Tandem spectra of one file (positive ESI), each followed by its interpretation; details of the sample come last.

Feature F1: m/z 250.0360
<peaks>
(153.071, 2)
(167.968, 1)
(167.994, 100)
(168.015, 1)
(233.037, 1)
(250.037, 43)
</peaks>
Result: Ion C12H12NOS2+, likely [M+H]+ of C12H11NOS2; structure open. Estimated probability 0.88. Retention 265 s.
Peak formulas, by exact mass: 250.037: C12H12NOS2+ (precursor); 167.994: C7H6NS2+ (C5H6O lost)

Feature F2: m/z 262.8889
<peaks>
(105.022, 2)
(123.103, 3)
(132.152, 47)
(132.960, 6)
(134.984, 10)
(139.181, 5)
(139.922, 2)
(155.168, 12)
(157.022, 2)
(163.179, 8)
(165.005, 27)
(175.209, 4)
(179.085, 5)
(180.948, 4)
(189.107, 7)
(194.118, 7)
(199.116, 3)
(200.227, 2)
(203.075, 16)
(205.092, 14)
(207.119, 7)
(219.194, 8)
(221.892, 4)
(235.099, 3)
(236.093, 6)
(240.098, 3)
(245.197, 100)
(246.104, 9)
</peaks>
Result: Likely inorganic or metal-containing ion. A better scan would help confirm this. Estimated probability 0.78. Retention 115 s.

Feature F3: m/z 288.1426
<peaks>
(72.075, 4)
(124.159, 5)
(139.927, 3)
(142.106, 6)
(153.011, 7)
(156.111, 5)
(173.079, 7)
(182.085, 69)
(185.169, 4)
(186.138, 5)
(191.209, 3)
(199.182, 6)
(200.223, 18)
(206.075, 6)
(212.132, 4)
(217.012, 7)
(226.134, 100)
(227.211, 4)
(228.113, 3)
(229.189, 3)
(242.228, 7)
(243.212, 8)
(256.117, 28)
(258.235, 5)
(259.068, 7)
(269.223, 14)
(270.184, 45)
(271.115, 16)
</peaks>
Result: Precursor loses NH3 to 271.115, CH4O to 256.117. Retention 154 s.

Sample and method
Source: Homo sapiens
Mass spectrometer: LTQ Orbitrap Velos
Treatment: mock infection
Material: cells
Strain: HEK293T-ACE2
Project: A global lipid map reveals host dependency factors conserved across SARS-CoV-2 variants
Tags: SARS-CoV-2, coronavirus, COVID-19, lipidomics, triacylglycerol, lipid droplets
